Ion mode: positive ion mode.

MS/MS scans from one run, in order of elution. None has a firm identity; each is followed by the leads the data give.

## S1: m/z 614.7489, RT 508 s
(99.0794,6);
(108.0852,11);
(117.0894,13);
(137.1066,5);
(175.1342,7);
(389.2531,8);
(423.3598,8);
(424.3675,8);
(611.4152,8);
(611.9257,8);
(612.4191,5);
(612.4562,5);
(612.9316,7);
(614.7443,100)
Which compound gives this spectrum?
Small ions: 137.1066 C8H13N2+.

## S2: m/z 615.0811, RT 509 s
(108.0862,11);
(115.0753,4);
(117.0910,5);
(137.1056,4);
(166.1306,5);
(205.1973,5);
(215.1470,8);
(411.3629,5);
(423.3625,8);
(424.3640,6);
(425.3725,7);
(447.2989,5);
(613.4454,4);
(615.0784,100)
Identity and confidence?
Small ions: 117.0910 C6H13O2+, 115.0753 C6H11O2+.

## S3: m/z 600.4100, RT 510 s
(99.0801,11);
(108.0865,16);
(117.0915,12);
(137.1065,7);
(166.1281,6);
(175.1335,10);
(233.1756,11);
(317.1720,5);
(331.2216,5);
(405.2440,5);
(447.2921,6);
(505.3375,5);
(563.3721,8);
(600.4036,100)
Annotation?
Small ions: 137.1065 C8H13N2+, 117.0915 C6H13O2+, 99.0801 C6H11O+.

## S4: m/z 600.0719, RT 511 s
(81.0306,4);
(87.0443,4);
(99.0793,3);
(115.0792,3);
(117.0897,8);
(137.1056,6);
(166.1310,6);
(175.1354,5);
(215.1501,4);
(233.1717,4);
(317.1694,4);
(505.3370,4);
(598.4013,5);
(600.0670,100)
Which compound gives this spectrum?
Small ions: 87.0443 C4H7O2+.

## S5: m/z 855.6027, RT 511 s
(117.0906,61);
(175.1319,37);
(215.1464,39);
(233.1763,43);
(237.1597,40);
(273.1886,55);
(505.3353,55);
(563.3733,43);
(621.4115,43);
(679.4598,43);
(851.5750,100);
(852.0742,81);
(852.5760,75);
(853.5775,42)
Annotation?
Small ions: 117.0906 C6H13O2+.

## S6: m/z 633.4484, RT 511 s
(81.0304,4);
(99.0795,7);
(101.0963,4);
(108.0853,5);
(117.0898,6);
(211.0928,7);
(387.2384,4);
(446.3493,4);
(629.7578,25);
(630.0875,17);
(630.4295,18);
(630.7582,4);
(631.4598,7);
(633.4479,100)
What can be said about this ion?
Best ion formula, uncertain: C39H62NaO5+. Another ion of the same compound would help confirm this.

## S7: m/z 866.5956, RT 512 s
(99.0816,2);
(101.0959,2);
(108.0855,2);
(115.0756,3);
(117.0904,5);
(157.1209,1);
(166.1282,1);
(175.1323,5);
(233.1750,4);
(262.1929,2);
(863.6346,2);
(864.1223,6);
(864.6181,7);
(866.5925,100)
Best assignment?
Small ions: 115.0756 C6H11O2+, 101.0959 C6H13O+.

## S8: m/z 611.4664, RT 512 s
(108.0841,2);
(117.0912,4) = C6H13O2+;
(123.1152,2);
(175.1339,3);
(217.1618,2);
(233.1745,4);
(285.2230,3);
(405.3497,4) = C30H45+;
(423.3617,100) = C30H47O+;
(424.3655,31);
(425.3699,8);
(505.3308,2);
(609.3913,4);
(609.7380,5)
What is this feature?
Best ion formula, uncertain: C39H63O5+. This scan alone may not settle the call. (p = 0.82)
